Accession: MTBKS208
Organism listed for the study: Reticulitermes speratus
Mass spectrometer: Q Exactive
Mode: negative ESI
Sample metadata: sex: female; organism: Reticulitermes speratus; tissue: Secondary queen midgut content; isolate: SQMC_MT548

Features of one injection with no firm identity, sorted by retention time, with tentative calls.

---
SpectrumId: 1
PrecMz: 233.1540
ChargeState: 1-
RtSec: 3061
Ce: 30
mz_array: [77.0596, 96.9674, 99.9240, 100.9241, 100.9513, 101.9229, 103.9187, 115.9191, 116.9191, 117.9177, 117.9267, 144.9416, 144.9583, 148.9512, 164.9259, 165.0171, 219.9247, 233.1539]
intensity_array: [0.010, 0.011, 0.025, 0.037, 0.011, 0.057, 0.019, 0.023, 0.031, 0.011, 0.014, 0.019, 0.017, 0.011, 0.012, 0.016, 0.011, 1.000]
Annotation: Reads as inorganic or metal-containing ion.

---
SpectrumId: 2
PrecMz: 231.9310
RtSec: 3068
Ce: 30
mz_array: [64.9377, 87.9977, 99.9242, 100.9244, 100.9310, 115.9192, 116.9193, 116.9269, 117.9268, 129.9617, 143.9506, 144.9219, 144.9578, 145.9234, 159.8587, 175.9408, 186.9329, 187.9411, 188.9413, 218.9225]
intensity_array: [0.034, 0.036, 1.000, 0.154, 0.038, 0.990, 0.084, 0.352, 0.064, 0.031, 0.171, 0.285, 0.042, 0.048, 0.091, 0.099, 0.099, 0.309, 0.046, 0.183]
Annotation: Reads as inorganic or metal-containing ion.

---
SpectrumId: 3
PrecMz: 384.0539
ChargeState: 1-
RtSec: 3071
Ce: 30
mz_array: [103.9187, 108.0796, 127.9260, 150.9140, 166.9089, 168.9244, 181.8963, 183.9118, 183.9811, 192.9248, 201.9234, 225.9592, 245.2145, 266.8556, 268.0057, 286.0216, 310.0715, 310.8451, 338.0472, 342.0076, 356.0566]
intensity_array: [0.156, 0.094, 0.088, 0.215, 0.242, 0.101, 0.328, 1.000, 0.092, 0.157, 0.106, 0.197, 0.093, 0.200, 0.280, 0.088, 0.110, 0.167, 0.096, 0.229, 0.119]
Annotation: Reads as inorganic or metal-containing ion.

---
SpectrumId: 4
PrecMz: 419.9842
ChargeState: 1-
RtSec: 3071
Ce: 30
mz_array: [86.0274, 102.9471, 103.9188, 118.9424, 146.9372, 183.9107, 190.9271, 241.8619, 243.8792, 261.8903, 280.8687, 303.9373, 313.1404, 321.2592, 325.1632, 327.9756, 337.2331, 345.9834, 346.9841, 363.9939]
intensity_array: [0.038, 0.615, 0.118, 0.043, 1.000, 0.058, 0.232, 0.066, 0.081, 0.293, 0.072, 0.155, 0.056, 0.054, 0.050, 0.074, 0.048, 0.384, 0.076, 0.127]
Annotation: Reads as inorganic or metal-containing ion.

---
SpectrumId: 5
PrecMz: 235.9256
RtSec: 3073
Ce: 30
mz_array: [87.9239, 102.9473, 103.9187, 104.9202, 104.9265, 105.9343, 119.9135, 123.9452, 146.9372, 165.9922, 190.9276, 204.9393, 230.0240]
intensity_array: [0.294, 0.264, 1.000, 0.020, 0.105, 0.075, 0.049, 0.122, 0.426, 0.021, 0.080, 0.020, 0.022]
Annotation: Reads as inorganic or metal-containing ion.

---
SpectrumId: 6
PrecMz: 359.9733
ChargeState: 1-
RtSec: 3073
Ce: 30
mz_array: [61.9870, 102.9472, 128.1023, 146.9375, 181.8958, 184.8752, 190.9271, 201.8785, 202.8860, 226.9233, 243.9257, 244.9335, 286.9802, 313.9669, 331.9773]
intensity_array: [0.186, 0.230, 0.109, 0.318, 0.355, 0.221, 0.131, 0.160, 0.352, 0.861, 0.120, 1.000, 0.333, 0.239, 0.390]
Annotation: Reads as inorganic or metal-containing ion.

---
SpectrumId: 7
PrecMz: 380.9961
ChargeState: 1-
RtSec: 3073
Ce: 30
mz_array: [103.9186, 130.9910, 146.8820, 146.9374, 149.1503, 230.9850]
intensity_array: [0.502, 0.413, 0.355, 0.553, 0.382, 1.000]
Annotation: Reads as inorganic or metal-containing ion.

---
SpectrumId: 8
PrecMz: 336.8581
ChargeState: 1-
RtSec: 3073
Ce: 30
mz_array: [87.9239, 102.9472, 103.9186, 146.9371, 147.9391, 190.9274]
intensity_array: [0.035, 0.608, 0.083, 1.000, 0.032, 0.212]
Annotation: Reads as inorganic or metal-containing ion.

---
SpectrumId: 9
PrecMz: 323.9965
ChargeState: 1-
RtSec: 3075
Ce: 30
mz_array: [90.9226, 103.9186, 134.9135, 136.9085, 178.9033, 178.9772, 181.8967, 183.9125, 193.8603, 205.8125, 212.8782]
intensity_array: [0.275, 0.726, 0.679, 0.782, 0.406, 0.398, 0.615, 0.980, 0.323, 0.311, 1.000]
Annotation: Reads as inorganic or metal-containing ion.

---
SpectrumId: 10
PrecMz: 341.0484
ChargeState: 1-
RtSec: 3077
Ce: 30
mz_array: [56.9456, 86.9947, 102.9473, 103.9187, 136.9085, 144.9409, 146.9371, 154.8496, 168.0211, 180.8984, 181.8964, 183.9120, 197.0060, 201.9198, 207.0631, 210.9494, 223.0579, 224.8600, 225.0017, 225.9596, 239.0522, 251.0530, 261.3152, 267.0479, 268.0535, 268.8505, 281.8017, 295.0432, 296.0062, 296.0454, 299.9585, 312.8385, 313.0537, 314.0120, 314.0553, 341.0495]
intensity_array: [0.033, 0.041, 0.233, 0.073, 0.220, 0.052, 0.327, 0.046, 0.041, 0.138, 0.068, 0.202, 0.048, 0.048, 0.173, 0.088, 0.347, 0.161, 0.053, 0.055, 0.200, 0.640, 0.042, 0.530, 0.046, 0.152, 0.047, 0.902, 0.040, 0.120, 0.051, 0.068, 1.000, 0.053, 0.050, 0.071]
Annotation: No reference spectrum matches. Candidate ion formulas, none certain: C10H17N2O7S2- (score 0.45, explains 49%); C9H13N2O12- (score 0.25, explains 51%). Neutral losses: CO to 313.0537, CH2O2 to 295.0432, C2H2O3 to 267.0479.

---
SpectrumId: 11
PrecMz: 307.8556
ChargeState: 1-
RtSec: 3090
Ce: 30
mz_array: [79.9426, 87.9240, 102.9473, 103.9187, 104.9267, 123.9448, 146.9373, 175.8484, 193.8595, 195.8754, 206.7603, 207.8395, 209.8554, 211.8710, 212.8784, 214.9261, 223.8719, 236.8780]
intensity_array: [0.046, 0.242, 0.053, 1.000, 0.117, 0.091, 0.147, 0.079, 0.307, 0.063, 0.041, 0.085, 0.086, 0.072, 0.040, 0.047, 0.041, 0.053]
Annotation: Reads as inorganic or metal-containing ion.

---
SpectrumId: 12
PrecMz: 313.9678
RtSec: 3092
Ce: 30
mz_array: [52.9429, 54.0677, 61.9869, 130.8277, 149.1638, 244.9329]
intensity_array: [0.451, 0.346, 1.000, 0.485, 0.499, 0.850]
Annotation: Reads as inorganic or metal-containing ion.

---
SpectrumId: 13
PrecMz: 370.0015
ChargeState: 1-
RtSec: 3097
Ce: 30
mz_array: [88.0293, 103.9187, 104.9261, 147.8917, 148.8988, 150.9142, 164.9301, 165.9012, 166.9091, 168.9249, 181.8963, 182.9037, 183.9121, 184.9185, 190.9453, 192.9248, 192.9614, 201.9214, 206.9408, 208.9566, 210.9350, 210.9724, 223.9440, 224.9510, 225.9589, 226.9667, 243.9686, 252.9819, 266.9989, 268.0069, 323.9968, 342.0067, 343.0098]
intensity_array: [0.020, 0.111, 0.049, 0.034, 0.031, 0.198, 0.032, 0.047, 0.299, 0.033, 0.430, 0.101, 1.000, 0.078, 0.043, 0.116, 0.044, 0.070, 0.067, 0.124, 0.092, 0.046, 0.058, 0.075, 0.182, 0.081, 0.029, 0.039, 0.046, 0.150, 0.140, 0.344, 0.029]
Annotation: Reads as inorganic or metal-containing ion.

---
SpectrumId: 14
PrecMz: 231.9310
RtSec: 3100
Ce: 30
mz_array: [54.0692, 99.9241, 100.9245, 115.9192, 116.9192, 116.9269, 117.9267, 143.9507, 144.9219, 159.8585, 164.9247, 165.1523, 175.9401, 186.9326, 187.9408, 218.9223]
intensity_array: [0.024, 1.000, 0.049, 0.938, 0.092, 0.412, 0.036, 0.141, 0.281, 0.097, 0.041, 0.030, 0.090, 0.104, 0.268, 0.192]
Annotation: Reads as inorganic or metal-containing ion.

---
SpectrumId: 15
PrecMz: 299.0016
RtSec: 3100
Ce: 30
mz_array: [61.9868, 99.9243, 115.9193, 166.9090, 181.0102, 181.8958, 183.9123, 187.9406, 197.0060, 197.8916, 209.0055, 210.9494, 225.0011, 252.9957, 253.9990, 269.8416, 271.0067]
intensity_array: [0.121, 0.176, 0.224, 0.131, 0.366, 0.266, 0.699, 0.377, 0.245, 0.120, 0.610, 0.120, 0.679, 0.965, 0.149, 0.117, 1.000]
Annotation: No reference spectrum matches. No formula scored well. Neutral losses: CO to 271.0067, CH2O2 to 252.9957, C2H2O3 to 225.0011.

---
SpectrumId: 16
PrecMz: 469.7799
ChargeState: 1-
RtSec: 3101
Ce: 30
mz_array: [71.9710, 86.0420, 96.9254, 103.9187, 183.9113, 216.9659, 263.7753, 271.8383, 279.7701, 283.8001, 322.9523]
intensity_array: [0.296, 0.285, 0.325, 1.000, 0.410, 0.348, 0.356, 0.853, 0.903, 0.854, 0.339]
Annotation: Reads as inorganic or metal-containing ion.
